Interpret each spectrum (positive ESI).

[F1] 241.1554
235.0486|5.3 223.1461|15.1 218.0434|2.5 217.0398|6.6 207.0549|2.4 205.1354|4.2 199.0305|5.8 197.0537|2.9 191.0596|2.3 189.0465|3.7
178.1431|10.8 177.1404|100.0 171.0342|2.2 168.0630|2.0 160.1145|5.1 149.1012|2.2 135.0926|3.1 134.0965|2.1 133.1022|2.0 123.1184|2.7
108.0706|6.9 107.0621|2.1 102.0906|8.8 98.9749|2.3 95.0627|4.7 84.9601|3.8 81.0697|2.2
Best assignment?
Precursor loses H2O to 223.1461, CH2O2 + H2O to 177.1404. Formula candidates: C12H21N2O3+, score 0.82. Top candidate: [M+H]+ of C12H20N2O3. If C12H21N2O3+: main product ions: 223.1461 C12H19N2O2+, 205.1354 C12H17N2O+, 177.1404 C11H17N2+, 102.0906 C5H12NO+. It comes off at 1.8 min.

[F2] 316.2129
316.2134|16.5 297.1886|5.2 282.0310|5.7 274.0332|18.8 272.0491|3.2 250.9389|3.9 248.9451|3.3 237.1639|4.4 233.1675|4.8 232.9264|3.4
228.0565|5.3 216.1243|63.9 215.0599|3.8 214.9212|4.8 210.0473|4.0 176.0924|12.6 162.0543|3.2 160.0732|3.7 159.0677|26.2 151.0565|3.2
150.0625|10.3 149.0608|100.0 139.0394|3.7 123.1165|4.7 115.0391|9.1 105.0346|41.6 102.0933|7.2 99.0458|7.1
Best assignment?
[M+H]+ of C16H29NO5; a weak lead is COC(=O)CCC(=O)OCCN1C(C)(C)CC(O)CC1(C)C or something close to it. It comes off at 1.5 min.
Assigned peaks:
- 316.2134 C16H30NO5+ precursor
- 216.1243 C10H18NO4+
- 176.0924 C7H14NO4+
- 149.0608 C9H9O2+
- 123.1165 C9H15+
- 115.0391 C5H7O3+
- 105.0346 C7H5O+
- 102.0933 C5H12NO+
- 99.0458 C5H7O2+
Candidates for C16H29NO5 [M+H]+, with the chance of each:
- COC(=O)CCC(=O)OCCN1C(C)(C)CC(O)CC1(C)C 0.41
- C=C(CC(=O)OC)OOCCN1C(C)(C)CC(O)CC1(C)C 0.07
- COC(=O)CCC(=O)OCCN1C(C)(C)CCC(O)C1(C)C 0.05
- other 0.47

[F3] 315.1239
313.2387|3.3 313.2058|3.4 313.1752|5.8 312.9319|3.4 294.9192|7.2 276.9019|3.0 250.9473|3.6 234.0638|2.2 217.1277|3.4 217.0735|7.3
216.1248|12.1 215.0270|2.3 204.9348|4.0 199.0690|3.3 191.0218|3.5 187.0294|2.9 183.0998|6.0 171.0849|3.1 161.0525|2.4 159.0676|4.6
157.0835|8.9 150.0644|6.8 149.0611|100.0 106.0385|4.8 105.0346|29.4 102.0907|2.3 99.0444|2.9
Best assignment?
[M+H]+ of C18H18O5, probably Diethylene glycol dibenzoate, O=C(OCCOCCOC(=O)c1ccccc1)c1ccccc1. It comes off at 1.0 min.
Assigned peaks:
- 183.0998 C10H15O3+
- 149.0611 C9H9O2+ (piece *CCOC(=O)c1ccccc1)
- 105.0346 C7H5O+ benzoyl
Candidates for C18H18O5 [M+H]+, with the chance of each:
- Diethylene glycol dibenzoate, O=C(OCCOCCOC(=O)c1ccccc1)c1ccccc1 0.79
- other 0.21

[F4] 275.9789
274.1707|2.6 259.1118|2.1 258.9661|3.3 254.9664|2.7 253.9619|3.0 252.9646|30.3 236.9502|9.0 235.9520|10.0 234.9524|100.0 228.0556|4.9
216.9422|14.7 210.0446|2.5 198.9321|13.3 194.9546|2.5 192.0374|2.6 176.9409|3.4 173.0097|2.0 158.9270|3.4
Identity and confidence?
Reads as inorganic or metal-containing ion. It comes off at 1.4 min.

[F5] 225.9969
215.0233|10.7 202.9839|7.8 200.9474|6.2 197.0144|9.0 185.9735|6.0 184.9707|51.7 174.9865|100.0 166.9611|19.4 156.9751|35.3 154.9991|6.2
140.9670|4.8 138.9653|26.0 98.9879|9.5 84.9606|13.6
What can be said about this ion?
Reads as inorganic or metal-containing ion. It comes off at 0.2 min.

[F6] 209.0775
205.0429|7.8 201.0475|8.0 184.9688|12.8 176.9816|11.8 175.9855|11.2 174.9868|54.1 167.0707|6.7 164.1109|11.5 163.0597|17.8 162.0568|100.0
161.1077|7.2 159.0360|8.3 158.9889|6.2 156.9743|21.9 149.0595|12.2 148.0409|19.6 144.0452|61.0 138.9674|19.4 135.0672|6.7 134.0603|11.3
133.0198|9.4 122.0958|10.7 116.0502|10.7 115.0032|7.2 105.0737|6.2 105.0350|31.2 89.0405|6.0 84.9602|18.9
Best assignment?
Reads as inorganic or metal-containing ion. A better scan would help confirm this. It comes off at 0.7 min.

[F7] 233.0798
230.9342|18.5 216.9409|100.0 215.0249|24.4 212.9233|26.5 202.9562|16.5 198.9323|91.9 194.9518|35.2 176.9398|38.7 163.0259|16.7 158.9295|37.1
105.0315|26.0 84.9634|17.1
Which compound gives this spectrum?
Reads as inorganic or metal-containing ion. A better scan would help confirm this. It comes off at 0.0 min.

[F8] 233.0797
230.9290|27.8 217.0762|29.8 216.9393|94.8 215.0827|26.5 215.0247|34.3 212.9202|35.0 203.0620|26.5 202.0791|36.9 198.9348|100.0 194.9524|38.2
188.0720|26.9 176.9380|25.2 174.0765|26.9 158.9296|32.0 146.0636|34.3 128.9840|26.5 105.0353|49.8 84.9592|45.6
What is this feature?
Reads as inorganic or metal-containing ion. A better scan would help confirm this. It comes off at 1.2 min.

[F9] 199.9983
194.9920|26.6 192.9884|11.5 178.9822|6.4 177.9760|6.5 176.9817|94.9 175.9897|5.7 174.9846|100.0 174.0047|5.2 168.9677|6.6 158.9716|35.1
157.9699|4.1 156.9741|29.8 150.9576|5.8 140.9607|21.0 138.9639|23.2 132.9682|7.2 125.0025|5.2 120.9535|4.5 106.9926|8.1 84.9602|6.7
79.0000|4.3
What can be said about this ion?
Reads as inorganic or metal-containing ion. It comes off at 0.1 min.

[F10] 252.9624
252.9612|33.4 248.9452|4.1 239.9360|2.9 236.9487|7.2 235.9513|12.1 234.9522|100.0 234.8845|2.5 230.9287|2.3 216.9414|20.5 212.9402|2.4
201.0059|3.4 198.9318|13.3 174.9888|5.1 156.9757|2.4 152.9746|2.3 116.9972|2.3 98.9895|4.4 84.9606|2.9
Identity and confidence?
Reads as inorganic or metal-containing ion. It comes off at 0.0 min.

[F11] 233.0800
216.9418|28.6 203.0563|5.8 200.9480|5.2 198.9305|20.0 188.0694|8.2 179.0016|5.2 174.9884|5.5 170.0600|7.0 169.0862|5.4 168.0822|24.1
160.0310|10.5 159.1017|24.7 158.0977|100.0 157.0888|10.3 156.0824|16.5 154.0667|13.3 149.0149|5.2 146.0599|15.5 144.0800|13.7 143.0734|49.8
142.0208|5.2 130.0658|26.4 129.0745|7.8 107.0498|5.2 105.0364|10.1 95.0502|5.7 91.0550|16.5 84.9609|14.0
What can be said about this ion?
Ion formula C11H14NaO4+; adduct and structure open. Another ion of the same compound would help confirm this. Much of the strong signal is not assigned to this ion. It comes off at 1.8 min.

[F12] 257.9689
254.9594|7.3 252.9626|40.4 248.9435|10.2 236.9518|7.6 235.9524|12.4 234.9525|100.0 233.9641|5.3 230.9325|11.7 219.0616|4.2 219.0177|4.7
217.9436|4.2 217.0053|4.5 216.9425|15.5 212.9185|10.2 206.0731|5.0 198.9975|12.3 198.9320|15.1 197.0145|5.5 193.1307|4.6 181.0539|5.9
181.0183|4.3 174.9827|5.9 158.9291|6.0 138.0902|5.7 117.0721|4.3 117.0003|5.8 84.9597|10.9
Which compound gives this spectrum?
Reads as inorganic or metal-containing ion. It comes off at 1.2 min.

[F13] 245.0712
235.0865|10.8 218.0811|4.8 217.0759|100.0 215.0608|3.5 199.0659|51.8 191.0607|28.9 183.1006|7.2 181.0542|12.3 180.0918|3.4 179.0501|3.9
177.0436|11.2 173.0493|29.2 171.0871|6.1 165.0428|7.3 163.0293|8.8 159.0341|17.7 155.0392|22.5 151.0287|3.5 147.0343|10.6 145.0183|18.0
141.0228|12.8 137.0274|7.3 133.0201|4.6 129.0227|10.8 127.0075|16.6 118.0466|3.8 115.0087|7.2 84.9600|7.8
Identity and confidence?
Reads as metal adduct ion. A better scan would help confirm this. It comes off at 1.0 min.

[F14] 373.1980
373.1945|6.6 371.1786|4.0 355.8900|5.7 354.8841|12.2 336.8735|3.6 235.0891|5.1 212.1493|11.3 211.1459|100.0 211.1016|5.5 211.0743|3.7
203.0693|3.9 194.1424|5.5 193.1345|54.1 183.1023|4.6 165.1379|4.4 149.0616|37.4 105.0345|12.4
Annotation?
Ion formula probably C17H29N2O7+. It comes off at 1.3 min.
Assigned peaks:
- 373.1945 C17H29N2O7+ precursor
- 211.1459 C11H19N2O2+
- 193.1345 C11H17N2O+
- 183.1023 C10H15O3+
- 165.1379 C10H17N2+
- 149.0616 C9H9O2+
- 105.0345 C7H5O+

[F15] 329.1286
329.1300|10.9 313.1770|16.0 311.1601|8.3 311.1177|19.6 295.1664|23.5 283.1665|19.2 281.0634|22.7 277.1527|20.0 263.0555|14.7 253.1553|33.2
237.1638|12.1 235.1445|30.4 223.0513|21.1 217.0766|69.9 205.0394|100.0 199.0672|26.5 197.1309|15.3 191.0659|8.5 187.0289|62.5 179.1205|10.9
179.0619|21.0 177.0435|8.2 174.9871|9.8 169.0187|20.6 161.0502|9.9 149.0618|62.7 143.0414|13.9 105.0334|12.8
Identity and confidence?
Reads as metal adduct ion. It comes off at 1.0 min.

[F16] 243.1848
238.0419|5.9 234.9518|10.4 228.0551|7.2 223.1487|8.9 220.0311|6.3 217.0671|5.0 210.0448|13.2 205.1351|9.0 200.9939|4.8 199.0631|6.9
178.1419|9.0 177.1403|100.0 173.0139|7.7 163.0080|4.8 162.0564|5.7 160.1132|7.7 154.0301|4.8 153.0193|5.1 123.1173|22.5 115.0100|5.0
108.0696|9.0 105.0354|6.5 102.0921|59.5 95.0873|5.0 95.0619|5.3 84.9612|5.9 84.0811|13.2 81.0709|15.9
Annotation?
By mass alone: 95.0619 C5H7N2+, 84.0811 C5H10N+, 81.0709 C6H9+. It comes off at 1.7 min.

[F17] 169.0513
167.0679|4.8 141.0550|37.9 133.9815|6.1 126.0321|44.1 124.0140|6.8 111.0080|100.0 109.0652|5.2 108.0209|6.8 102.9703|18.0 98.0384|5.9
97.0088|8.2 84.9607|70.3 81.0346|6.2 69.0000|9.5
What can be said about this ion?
Tentatively 2,6-Dimethoxyquinone, COC1=CC(=O)C=C(OC)C1=O (C8H8O4, [M+H]+). Class: Organooxygen compounds. It comes off at 1.8 min.
Assigned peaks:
- 141.0550 C7H9O3+ (CO lost)
- 111.0080 C5H3O3+ (C3H6O lost)
- 81.0346 C5H5O+ (C3H4O3 lost)
Candidates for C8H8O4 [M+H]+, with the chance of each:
- 2,6-Dimethoxyquinone, COC1=CC(=O)C=C(OC)C1=O 0.58
- 2,5-Dimethoxy-1,4-benzoquinone, COC1=CC(=O)C(OC)=CC1=O 0.14
- 4,5-dimethoxycyclohexa-3,5-diene-1,2-dione, COC1=CC(=O)C(=O)C=C1OC 0.05
- 3,5-dimethoxycyclohexa-3,5-diene-1,2-dione, COC1=CC(=O)C(=O)C(OC)=C1 0.04
- other 0.19

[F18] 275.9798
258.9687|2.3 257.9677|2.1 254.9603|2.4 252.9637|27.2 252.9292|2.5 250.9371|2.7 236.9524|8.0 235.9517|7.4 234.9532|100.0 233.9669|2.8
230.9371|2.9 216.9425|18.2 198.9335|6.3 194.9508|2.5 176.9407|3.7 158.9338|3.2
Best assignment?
Reads as inorganic or metal-containing ion. It comes off at 0.1 min.

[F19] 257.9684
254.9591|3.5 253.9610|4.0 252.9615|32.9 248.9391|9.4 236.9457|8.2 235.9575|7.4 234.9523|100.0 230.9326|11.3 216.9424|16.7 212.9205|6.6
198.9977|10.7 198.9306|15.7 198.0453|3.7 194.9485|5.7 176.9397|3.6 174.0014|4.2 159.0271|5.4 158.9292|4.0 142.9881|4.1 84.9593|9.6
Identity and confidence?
Reads as inorganic or metal-containing ion. It comes off at 0.0 min.

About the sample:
Organism: Homo sapiens
Instrument: impact
Preparation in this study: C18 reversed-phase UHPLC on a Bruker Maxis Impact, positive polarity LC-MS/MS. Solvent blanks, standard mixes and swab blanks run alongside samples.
This injection: material: Urine; method: C18 RP-UHPLC, positive mode, Bruker Maxis Impact
Project: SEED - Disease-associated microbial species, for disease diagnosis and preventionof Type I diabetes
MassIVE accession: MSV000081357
